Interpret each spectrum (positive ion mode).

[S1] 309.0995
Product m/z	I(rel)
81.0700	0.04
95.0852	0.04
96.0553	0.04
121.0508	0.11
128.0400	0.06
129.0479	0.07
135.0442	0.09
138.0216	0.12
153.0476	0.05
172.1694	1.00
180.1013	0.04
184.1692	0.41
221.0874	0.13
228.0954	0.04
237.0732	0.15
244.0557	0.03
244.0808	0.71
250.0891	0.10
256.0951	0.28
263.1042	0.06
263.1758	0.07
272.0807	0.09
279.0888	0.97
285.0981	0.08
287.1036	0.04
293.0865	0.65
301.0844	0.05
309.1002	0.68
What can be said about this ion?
Mass differences fit CH2O to 279.0888. By mass alone: 121.0508 C5H5N4+. RT = 0.6 min

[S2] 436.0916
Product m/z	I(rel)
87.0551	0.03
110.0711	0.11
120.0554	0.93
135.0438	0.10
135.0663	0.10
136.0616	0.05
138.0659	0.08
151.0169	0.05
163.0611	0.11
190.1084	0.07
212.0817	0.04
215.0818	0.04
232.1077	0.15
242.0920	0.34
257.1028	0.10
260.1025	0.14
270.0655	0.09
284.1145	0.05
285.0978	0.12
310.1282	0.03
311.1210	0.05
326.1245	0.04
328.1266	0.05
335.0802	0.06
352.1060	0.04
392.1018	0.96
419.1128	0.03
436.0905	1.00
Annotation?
Mass differences fit CO2 to 392.1018. By mass alone: 138.0659 C6H8N3O+, 136.0616 C5H6N5+, 135.0663 C6H7N4+, 120.0554 C6H6N3+, 110.0711 C5H8N3+. Candidate ion formulas, none certain: C17H18N5O7S+ (94% of fragment height). RT = 0.6 min

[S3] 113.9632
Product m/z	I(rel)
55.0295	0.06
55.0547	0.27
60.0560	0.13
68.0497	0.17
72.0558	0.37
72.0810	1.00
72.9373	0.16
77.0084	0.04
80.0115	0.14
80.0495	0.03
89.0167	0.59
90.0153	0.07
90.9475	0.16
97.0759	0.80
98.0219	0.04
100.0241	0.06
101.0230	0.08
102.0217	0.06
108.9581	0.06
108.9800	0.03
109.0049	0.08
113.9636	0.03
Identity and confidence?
Unassigned. RT = 0.2 min

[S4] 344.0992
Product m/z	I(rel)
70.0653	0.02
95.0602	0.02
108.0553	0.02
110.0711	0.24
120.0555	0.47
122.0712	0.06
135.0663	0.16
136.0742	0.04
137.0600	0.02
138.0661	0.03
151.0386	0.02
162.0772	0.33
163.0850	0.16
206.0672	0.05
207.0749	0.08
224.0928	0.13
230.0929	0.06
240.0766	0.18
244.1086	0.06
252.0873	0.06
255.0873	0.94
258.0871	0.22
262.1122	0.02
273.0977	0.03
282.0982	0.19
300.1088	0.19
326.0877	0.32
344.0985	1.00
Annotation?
Mass differences fit H2O to 326.0877, CO2 to 300.1088. Tentative composition C15H14N5O5+. RT = 0.7 min

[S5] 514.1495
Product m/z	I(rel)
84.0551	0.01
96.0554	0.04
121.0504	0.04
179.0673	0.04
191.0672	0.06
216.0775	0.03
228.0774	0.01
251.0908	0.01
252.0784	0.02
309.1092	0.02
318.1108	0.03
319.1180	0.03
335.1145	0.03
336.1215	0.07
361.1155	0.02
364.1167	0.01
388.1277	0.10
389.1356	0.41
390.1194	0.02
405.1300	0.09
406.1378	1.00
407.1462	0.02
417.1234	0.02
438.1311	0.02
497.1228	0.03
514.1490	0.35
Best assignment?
No annotation. RT = 0.4 min

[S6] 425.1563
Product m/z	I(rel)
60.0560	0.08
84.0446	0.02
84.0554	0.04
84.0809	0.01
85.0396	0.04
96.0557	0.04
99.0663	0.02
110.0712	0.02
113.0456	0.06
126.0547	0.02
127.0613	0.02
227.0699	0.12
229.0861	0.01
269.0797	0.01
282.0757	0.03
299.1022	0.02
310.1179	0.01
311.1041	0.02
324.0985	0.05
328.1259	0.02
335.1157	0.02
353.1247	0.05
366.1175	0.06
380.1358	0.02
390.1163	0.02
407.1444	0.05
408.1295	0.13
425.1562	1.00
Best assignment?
Mass differences fit NH3 to 408.1295, CH3NO to 380.1358. By mass alone: 126.0547 C6H8NO2+, 110.0712 C5H8N3+, 99.0663 C3H7N4+, 96.0557 C4H6N3+, 85.0396 C3H5N2O+, 84.0809 C5H10N+, 84.0554 C3H6N3+, 84.0446 C4H6NO+. Candidate ion formulas, none certain: C20H21N6O5+ (85% of fragment height). The first would be C20H20N6O5 as [M+H]+. RT = 0.6 min

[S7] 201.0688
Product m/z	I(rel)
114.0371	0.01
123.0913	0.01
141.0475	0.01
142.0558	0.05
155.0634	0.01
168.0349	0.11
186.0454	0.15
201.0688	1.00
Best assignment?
Likely formula C8H12N2O2S ([M+H]+, ion C8H13N2O2S+). RT = 0.4 min

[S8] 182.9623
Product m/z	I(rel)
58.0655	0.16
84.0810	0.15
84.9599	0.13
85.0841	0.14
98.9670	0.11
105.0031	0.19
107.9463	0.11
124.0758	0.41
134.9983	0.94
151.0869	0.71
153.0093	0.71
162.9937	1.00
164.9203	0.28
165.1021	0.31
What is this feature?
No confident match or formula. RT = 0.3 min

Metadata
Source given for the study: environmental samples
Mass spectrometer: Q Exactive
Method: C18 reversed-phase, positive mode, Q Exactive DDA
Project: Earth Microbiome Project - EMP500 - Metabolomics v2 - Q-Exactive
